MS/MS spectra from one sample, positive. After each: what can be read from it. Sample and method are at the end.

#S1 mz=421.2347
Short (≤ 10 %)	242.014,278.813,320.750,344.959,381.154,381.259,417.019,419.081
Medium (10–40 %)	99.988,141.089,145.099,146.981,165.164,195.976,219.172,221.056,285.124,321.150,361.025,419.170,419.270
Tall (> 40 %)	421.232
Tentative composition C18H39NaO7P+. RT 4.6 min.

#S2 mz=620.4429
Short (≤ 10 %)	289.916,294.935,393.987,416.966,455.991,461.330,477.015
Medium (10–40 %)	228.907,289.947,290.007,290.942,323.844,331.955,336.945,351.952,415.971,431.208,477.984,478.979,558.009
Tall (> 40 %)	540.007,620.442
Tentative composition C32H62NO10+. This spectrum alone may not be enough to confirm it. RT 5.1 min.

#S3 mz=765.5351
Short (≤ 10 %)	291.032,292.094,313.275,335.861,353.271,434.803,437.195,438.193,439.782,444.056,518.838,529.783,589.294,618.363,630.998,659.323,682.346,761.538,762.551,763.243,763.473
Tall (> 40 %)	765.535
Tentative composition C42H79NaO8P+. Another ion of the same compound would help confirm this. RT 5.2 min.

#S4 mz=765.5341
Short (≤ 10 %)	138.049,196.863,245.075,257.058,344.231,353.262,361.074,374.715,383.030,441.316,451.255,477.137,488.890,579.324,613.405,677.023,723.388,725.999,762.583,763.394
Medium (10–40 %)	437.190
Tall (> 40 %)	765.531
Tentative composition C42H79NaO8P+. Another ion of the same compound would help confirm this. RT 5.2 min.

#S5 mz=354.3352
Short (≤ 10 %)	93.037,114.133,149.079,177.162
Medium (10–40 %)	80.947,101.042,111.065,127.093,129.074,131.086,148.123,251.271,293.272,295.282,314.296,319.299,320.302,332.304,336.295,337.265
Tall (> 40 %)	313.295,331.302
Ion formula C22H44NO2+; adduct and structure open. This scan alone may not settle the call. Some main peaks are unassigned, so the spectrum may be mixed. RT 5.3 min.

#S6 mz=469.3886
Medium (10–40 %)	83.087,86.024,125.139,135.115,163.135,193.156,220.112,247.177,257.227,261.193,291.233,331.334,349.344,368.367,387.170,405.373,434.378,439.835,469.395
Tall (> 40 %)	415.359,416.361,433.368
Tentative composition C28H53O5+. This scan alone may not settle the call. Estimated probability 0.77. RT 5.4 min.
Annotated peaks: 83.087 C6H11+; 163.135 C8H19O3+; 257.227 C19H29+; 331.334 C24H43+; 349.344 C24H45O+; 405.373 C27H49O2+; 415.359 C28H47O2+; 433.368 C28H49O3+

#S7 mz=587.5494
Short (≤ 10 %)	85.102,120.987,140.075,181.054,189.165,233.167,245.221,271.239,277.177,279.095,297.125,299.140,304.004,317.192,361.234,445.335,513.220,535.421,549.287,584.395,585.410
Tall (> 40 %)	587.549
Ion formula C36H72N2NaO2+; adduct and structure open. Another ion of the same compound would help confirm this. RT 5.4 min.

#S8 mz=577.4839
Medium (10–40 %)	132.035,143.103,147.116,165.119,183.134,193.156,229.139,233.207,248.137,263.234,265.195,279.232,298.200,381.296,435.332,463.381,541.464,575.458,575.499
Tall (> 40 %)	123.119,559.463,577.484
Ion formula C36H65O5+; adduct and structure open. This scan alone may not settle the call. RT 5.5 min.

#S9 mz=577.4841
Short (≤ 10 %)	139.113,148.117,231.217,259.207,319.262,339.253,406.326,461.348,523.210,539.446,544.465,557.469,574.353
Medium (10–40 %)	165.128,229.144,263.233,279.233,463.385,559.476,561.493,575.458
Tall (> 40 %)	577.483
Tentative composition C36H65O5+. RT 5.5 min.

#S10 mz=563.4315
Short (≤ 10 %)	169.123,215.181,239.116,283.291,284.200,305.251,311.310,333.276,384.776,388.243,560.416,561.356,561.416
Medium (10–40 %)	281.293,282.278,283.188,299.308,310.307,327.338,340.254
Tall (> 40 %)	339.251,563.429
Tentative composition C32H60NaO6+. This scan alone may not settle the call. RT 5.5 min.

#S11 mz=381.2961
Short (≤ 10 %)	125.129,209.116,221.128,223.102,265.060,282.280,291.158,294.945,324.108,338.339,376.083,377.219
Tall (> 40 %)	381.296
Ion formula C21H42NaO4+; adduct and structure open. Another ion of the same compound would help confirm this. RT 5.5 min.

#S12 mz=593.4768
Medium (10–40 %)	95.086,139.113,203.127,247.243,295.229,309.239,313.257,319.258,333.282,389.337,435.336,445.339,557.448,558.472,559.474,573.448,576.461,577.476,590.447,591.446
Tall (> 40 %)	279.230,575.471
Tentative composition C36H65O6+. RT 5.5 min.

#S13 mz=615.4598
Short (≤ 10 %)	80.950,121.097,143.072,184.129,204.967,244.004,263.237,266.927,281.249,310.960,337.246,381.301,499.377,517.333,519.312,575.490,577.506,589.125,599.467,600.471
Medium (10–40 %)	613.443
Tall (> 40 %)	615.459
Tentative composition C36H64NaO6+. This scan alone may not settle the call. RT 5.6 min.

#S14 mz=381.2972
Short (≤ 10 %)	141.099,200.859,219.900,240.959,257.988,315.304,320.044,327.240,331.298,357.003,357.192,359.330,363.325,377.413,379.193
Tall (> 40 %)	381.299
Ion formula C21H42NaO4+; adduct and structure open. Another ion of the same compound would help confirm this. RT 5.6 min.

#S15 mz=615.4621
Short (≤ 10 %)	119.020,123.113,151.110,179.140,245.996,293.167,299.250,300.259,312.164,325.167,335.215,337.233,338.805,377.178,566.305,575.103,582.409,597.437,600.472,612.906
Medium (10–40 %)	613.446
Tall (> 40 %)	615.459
Tentative composition C36H64NaO6+. This scan alone may not settle the call. RT 5.6 min.

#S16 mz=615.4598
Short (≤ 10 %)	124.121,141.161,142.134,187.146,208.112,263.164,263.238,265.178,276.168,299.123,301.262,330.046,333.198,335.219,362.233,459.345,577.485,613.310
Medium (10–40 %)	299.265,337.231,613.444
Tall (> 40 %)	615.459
Tentative composition C36H64NaO6+. This scan alone may not settle the call. RT 5.6 min.

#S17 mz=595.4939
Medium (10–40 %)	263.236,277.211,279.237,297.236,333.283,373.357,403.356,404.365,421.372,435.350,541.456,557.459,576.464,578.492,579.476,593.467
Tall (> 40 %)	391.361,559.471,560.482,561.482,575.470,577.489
Tentative composition C36H67O6+. Estimated probability 0.54. RT 5.7 min.
Annotated peaks: 263.236 C18H31O+; 391.361 C26H47O2+; 403.356 C27H47O2+; 421.372 C27H49O3+; 435.350 C27H47O4+; 541.456 C36H61O3+; 559.471 C36H63O4+; 577.489 C36H65O5+

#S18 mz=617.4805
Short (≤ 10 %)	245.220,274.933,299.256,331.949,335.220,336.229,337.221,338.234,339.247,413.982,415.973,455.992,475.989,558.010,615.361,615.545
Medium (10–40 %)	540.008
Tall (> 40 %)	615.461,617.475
Tentative composition C36H66NaO6+. This scan alone may not settle the call. RT 5.7 min.

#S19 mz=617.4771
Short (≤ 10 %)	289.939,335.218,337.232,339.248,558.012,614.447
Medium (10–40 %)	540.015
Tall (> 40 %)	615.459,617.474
Tentative composition C36H66NaO6+. This scan alone may not settle the call. RT 5.7 min.

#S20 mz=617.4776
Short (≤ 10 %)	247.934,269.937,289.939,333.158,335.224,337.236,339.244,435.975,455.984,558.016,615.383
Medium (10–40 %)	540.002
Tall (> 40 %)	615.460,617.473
Tentative composition C36H66NaO6+. RT 5.7 min.

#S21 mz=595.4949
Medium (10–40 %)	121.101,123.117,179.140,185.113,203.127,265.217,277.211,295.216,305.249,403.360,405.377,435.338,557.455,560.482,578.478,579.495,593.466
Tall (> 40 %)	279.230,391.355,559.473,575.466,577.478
Tentative composition C36H67O6+. Estimated probability 0.72. RT 5.7 min.
Annotated peaks: 121.101 C9H13+; 123.117 C9H15+; 203.127 C10H19O4+; 265.217 C17H29O2+; 279.230 C18H31O2+; 305.249 C20H33O2+; 391.355 C26H47O2+; 403.360 C27H47O2+; 405.377 C27H49O2+; 559.473 C36H63O4+; 577.478 C36H65O5+

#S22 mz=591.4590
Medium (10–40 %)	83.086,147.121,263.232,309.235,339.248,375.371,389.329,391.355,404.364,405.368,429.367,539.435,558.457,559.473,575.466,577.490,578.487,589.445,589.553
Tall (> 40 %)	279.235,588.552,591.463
Tentative composition C36H63O6+. This scan alone may not settle the call. RT 5.7 min.

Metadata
Organism or sample type: Homo sapiens
MS platform: maXis
Preparation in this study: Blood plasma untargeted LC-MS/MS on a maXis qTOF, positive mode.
Sample: treatment: probe drugs (omeprazole, dextromethorphan, caffeine, midazolam); clinical group: after antibiotics; method: LC-MS/MS positive mode maXis; material: blood plasma; time: 300 min after dosing
Title: INN - Drug Metabolism Blood
Accession: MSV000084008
